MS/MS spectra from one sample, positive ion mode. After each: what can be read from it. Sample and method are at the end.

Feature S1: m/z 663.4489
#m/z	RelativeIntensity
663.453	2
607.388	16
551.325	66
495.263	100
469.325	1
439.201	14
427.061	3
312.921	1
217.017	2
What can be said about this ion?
Likely Tris(2,4-di-tert-butylphenyl)phosphate, CC(C)(C)c1ccc(OP(=O)(Oc2ccc(C(C)(C)C)cc2C(C)(C)C)Oc2ccc(C(C)(C)C)cc2C(C)(C)C)c(C(C)(C)C)c1 (C42H63O4P, [M+H]+). Class: Organic phosphoric acids and derivatives. Eluted at 5159 s.
Possible structures for C42H63O4P [M+H]+ (probability): 0.80 Tris(2,4-di-tert-butylphenyl)phosphate, CC(C)(C)c1ccc(OP(=O)(Oc2ccc(C(C)(C)C)cc2C(C)(C)C)Oc2ccc(C(C)(C)C)cc2C(C)(C)C)c(C(C)(C)C)c1; 0.04 tris(3,5-ditert-butylphenyl) phosphate, CC(C)(C)c1cc(OP(=O)(Oc2cc(C(C)(C)C)cc(C(C)(C)C)c2)Oc2cc(C(C)(C)C)cc(C(C)(C)C)c2)cc(C(C)(C)C)c1; 0.16 none of these
Peak formulas, by exact mass: 439.201: C26H32O4P+; 495.263: C30H40O4P+; 551.325: C34H48O4P+; 607.388: C38H56O4P+ loss of C4H8; 663.453: C42H64O4P+ (precursor)

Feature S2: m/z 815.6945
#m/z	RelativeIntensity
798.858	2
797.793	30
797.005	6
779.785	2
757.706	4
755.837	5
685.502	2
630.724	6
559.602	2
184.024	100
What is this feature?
Composition C47H96N2O6P+; not identified further. This scan alone may not settle the call. Eluted at 5189 s.

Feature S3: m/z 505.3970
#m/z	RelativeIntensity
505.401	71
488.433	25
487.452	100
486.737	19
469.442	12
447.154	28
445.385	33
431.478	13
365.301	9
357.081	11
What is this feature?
Best ion formula, uncertain: C30H53N2O4+. This scan alone may not settle the call. Some main peaks are unassigned, so the spectrum may be mixed. Eluted at 5282 s.

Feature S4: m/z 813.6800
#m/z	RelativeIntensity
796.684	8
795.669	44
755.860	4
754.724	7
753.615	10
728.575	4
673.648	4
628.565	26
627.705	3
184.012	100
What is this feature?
Probably SM 42:2;O2, C47H93N2O6P, as [M+H]+. This scan alone may not settle the call. Eluted at 5193 s.
Peak formulas, by exact mass: 753.615: C45H86O6P+ loss of C2H8N2; 795.669: C47H92N2O5P+ loss of H2O

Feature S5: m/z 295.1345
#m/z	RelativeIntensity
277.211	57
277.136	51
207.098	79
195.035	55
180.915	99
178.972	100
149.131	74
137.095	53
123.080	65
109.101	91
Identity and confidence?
Reads as siloxane background ion. This scan alone may not settle the call. Eluted at 5200 s.

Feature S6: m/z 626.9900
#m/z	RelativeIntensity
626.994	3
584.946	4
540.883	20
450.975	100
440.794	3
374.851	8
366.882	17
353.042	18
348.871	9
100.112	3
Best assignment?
Reads as inorganic or metal-containing ion. Eluted at 5215 s.

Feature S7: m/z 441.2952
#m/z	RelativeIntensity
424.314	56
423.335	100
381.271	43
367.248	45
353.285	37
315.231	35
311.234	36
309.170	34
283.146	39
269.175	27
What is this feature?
Best ion formula, uncertain: C26H42NaO4+. This scan alone may not settle the call. Eluted at 5307 s.

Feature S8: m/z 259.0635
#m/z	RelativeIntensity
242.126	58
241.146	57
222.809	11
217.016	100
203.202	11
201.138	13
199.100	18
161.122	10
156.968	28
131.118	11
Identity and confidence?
No annotation. Eluted at 5165 s.

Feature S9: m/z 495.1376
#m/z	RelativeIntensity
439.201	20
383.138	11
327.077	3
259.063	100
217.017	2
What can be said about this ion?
Ranked ion formulas (unconfirmed): C20H28N2NaO9S+ 0.19. Eluted at 5236 s.

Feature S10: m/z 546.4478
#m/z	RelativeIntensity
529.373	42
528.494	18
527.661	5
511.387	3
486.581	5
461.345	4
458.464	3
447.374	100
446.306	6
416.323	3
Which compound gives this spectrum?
Best ion formula, uncertain: C34H60NO4+. This scan alone may not settle the call. Eluted at 5259 s.

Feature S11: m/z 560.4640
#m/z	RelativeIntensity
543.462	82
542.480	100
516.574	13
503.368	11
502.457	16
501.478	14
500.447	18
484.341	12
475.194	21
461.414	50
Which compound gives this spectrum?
Best ion formula, uncertain: C35H62NO4+. This scan alone may not settle the call. Eluted at 5258 s.

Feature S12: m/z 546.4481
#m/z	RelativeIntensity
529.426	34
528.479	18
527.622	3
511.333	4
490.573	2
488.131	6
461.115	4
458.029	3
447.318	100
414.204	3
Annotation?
Best ion formula, uncertain: C34H60NO4+. Some main peaks are unassigned, so the spectrum may be mixed. Eluted at 5198 s.

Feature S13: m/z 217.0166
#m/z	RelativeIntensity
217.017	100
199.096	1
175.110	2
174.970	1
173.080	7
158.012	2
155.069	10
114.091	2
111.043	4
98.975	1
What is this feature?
Mass differences fit C3H6 to 174.970. By mass alone: 111.043 C6H7O2+. Eluted at 5274 s.

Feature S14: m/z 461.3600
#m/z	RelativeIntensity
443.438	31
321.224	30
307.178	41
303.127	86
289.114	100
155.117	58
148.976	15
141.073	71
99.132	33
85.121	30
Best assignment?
Composition C29H49O4+; not identified further. This scan alone may not settle the call. Some main peaks are unassigned, so the spectrum may be mixed. Eluted at 5159 s.

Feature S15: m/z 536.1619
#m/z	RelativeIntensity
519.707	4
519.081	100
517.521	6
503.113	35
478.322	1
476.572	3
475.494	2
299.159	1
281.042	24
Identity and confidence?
Reads as siloxane background ion. This scan alone may not settle the call. Eluted at 5256 s.

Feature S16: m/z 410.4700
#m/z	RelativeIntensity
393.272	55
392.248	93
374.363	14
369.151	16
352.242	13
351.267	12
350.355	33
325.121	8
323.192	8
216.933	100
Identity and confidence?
Best ion formula, uncertain: C28H60N+. This scan alone may not settle the call. Eluted at 5268 s.

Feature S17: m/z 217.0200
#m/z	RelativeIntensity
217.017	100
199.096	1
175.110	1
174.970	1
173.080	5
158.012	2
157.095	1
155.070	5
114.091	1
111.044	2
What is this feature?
Not annotated. Eluted at 5150 s.

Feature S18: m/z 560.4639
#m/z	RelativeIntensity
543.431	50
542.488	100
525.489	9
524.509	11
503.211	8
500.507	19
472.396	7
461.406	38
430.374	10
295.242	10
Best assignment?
Best ion formula, uncertain: C35H62NO4+. This scan alone may not settle the call. Eluted at 5196 s.

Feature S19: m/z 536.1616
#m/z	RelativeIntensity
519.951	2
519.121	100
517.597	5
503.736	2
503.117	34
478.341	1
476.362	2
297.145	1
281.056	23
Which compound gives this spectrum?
Reads as siloxane background ion. This scan alone may not settle the call. Eluted at 5194 s.

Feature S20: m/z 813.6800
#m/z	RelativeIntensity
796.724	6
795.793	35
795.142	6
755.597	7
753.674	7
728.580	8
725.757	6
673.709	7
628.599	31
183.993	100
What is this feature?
Best ion formula, uncertain: C47H94N2O6P+. This scan alone may not settle the call. Eluted at 5255 s.

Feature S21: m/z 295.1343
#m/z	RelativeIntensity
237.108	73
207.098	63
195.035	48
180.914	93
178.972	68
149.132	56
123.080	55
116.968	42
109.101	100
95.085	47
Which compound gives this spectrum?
Reads as siloxane background ion. This scan alone may not settle the call. Eluted at 5261 s.

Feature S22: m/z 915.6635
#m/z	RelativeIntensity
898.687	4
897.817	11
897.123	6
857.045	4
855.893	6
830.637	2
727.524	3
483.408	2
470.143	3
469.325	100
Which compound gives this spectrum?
Best ion formula, uncertain: C56H92NaO8+. This scan alone may not settle the call. Eluted at 5278 s.
Peak formulas, by exact mass: 469.325: C28H46NaO4+

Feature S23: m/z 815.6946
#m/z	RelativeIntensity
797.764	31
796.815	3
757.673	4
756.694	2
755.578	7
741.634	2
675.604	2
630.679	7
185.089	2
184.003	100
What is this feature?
Best ion formula, uncertain: C47H96N2O6P+. This scan alone may not settle the call. Eluted at 5252 s.

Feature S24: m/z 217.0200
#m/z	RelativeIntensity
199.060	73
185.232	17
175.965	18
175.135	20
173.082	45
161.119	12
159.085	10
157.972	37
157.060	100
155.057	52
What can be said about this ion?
No annotation. Eluted at 5213 s.

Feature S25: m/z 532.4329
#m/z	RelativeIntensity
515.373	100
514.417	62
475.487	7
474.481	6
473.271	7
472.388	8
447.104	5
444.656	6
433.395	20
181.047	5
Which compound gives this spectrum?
Best ion formula, uncertain: C33H58NO4+. Eluted at 5241 s.

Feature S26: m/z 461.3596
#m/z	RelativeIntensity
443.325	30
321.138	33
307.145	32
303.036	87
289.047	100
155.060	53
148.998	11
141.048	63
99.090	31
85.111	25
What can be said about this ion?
Composition C29H49O4+; not identified further. This scan alone may not settle the call. Some main peaks are unassigned, so the spectrum may be mixed. Eluted at 5221 s.

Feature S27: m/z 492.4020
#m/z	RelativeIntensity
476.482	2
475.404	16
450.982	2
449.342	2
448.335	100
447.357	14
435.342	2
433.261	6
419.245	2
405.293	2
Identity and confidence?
Best ion formula, uncertain: C30H54NO4+. This scan alone may not settle the call. Some main peaks are unassigned, so the spectrum may be mixed. Eluted at 5234 s.

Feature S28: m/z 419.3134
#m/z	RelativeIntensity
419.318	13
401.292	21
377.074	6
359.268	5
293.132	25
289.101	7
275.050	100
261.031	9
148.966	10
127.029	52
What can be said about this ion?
Composition C26H43O4+; not identified further. This scan alone may not settle the call. Some main peaks are unassigned, so the spectrum may be mixed. Eluted at 5251 s.

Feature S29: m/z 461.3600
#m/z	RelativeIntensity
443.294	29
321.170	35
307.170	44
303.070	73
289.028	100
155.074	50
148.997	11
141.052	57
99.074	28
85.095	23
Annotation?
Composition C29H49O4+; not identified further. This scan alone may not settle the call. Some main peaks are unassigned, so the spectrum may be mixed. Eluted at 5283 s.

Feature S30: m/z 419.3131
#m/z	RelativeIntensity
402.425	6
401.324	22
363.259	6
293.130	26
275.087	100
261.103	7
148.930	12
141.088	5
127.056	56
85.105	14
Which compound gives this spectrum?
Best ion formula, uncertain: C26H43O4+. This scan alone may not settle the call. Some main peaks are unassigned, so the spectrum may be mixed. Eluted at 5191 s.

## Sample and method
Organism or sample type: Mus musculus
MS platform: LTQ Orbitrap Velos
Preparation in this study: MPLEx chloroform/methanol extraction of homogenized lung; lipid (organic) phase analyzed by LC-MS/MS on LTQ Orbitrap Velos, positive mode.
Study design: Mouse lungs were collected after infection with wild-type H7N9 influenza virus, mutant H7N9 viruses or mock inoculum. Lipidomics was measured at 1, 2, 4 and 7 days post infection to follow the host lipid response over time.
Run details: method: lipidomics LC-MS/MS positive mode, LTQ Orbitrap Velos; material: lung; time: 2 days
Study: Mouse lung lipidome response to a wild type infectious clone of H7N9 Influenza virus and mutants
